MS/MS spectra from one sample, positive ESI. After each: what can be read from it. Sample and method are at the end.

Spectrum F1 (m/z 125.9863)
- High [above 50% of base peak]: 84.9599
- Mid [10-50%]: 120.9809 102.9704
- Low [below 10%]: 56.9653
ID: Likely calcium adduct ion: CaC3H4NO2+. Confidence 0.65. Elutes at 509 s.

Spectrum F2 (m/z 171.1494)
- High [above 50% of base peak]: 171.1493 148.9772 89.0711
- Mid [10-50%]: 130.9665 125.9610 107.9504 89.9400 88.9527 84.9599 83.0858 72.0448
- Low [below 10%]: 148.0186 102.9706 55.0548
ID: Best ion formula, uncertain: C9H19N2O+. Some main peaks are unassigned, so the spectrum may be mixed. Elutes at 507 s.

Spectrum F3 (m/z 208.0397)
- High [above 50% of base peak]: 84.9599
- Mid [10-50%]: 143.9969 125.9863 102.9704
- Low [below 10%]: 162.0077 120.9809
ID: Likely calcium adduct ion: CaC7H10N3O2+. Confidence 0.80. Elutes at 487 s.

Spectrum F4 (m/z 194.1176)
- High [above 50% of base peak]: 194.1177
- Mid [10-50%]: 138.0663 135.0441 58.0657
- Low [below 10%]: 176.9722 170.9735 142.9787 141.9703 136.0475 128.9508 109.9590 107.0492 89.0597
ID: The ion is C11H16NO2+. A better scan would help confirm this. Confidence 0.97. Elutes at 510 s.
Peak formulas, by exact mass: 58.0657 = C3H8N+; 135.0441 = C8H7O2+ loss of C3H9N; 194.1177 = precursor
Chance of each structure: 4-[2-(methylamino)propyl]benzoic acid, CNC(C)Cc1ccc(C(=O)O)cc1 as [M+H]+ 0.05; 3,4-Methylenedioxy-N-methylamphetamine (MDMA), CNC(C)Cc1ccc2c(c1)OCO2 as [M+H]+ 0.05; (4-carboxyphenyl)methyl-trimethylazanium, C[N+](C)(C)Cc1ccc(C(=O)O)cc1 as [M]+ 0.05; something else 0.85

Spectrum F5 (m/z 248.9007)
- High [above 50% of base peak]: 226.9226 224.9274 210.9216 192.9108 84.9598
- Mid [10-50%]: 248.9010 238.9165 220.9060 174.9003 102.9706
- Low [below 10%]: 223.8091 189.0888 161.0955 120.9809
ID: Reads as inorganic or metal-containing ion. Confidence 0.80. Elutes at 502 s.

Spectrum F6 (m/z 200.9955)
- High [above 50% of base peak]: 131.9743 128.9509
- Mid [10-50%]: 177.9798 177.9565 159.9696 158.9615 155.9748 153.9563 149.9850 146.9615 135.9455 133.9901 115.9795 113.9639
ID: Reads as inorganic or metal-containing ion. Confidence 0.80. Elutes at 487 s.

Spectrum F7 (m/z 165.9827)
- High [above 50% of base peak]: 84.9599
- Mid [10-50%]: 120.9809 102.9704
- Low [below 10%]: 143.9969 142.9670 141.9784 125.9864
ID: Reads as inorganic or metal-containing ion. Confidence 0.80. Elutes at 497 s.

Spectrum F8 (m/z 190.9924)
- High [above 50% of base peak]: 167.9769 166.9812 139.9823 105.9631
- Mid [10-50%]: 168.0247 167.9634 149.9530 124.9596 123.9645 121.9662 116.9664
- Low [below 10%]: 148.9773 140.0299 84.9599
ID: Reads as inorganic or metal-containing ion. Confidence 0.80. Elutes at 494 s.

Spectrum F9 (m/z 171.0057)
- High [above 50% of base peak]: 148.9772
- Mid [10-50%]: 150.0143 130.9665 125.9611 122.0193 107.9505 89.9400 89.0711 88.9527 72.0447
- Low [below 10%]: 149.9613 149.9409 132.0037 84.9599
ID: Reads as inorganic or metal-containing ion. Confidence 0.80. Elutes at 493 s.

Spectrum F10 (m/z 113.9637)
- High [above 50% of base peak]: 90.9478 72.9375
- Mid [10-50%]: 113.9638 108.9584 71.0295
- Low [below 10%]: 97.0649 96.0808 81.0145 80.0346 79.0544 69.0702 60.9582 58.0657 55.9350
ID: Likely iron adduct ion: FeC2H4NO+. Confidence 0.97. Elutes at 493 s.

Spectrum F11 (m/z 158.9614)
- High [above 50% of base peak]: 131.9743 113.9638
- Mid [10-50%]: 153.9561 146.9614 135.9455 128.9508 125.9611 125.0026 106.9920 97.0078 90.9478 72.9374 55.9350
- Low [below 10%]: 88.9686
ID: Reads as inorganic or metal-containing ion. Confidence 0.80. Elutes at 494 s.

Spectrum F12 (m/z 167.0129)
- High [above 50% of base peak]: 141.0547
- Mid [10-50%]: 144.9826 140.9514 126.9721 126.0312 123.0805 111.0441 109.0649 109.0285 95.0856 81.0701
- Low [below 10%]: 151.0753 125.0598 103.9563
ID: Unknown. Elutes at 511 s.

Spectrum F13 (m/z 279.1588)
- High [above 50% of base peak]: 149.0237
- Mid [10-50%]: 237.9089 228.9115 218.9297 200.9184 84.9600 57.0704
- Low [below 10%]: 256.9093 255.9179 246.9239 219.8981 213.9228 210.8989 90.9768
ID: [M+H]+ of C16H22O4; a weak lead is Dibutyl phthalate, CCCCOC(=O)c1ccccc1C(=O)OCCCC or something close to it. Some main peaks are unassigned, so the spectrum may be mixed. Elutes at 496 s.

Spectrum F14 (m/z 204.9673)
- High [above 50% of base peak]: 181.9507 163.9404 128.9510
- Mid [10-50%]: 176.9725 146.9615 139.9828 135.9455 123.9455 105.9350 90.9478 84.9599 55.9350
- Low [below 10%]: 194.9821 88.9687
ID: Reads as inorganic or metal-containing ion. Confidence 0.80. Elutes at 506 s.

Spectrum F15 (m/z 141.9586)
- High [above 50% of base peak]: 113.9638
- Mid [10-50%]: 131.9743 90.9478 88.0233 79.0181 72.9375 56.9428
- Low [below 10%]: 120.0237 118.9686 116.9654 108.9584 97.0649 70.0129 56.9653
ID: Reads as inorganic or metal-containing ion. Confidence 0.80. Elutes at 486 s.

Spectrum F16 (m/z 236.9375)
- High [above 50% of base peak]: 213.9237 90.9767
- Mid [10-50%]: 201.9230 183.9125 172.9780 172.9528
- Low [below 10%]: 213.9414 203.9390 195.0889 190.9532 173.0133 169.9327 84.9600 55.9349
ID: Reads as inorganic or metal-containing ion. Confidence 0.80. Elutes at 502 s.

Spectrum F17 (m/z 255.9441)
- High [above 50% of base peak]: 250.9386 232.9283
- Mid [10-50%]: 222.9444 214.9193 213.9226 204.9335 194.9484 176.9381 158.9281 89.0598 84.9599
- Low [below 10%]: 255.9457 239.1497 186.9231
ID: Reads as inorganic or metal-containing ion. Confidence 0.80. Elutes at 494 s.

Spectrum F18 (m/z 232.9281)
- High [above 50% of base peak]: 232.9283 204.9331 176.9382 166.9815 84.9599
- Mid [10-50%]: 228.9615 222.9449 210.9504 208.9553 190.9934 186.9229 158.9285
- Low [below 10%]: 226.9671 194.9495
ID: Reads as inorganic or metal-containing ion. Confidence 0.80. Elutes at 509 s.

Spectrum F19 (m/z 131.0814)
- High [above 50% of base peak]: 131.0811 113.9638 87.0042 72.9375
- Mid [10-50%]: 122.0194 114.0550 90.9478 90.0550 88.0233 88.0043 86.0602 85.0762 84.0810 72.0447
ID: Best ion formula, uncertain: C5H11N2O2+. A better scan would help confirm this. Some main peaks are unassigned, so the spectrum may be mixed. Elutes at 511 s.

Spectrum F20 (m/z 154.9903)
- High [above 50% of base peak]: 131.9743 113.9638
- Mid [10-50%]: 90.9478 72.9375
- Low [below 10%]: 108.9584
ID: Reads as inorganic or metal-containing ion. Confidence 0.80. Elutes at 498 s.

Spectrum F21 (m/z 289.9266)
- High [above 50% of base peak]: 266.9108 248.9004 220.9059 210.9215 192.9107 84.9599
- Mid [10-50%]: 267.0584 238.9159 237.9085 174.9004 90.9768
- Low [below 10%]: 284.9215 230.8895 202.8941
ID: Reads as inorganic or metal-containing ion. Confidence 0.80. Elutes at 499 s.

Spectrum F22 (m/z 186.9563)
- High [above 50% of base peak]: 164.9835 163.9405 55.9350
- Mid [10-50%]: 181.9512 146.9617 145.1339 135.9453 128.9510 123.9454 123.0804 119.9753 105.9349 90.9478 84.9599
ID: Reads as inorganic or metal-containing ion. Confidence 0.80. Elutes at 509 s.

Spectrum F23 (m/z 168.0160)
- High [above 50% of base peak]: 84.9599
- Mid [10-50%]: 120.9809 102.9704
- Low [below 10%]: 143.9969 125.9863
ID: Reads as inorganic or metal-containing ion. Confidence 0.80. Elutes at 488 s.

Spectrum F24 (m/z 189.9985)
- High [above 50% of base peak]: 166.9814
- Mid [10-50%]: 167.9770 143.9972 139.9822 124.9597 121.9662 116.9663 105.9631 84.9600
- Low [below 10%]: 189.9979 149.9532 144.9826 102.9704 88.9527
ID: Reads as inorganic or metal-containing ion. Confidence 0.80. Elutes at 510 s.

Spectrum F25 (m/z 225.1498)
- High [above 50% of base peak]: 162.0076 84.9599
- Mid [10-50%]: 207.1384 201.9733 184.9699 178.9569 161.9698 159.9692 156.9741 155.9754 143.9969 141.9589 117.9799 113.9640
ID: Best ion formula, uncertain: C13H21O3+. A better scan would help confirm this. Some main peaks are unassigned, so the spectrum may be mixed. Elutes at 501 s.

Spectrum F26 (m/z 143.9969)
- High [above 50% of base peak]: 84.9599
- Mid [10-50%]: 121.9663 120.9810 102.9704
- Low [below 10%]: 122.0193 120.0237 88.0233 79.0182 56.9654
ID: Reads as inorganic or metal-containing ion. Confidence 0.80. Elutes at 510 s.

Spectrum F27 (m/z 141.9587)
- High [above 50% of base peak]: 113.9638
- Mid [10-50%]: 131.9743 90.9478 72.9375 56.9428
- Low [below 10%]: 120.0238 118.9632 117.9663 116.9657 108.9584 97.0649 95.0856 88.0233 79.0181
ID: Reads as inorganic or metal-containing ion. Confidence 0.80. Elutes at 508 s.

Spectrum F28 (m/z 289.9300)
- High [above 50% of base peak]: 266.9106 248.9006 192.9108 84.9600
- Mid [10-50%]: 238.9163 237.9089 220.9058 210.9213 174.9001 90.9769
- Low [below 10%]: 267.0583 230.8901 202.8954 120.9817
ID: Reads as inorganic or metal-containing ion. Confidence 0.80. Elutes at 510 s.

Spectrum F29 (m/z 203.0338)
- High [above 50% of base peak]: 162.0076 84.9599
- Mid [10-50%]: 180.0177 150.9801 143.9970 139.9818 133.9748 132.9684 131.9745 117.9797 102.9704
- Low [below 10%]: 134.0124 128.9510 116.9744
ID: Likely calcium adduct ion: CaC5H11N2O4+. Confidence 0.66. Elutes at 486 s.

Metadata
Instrument: Q Exactive
Run type: blank
Method: C18 positive ESI, Q Exactive
Data set: Amerindians UrbanizationGradient
MassIVE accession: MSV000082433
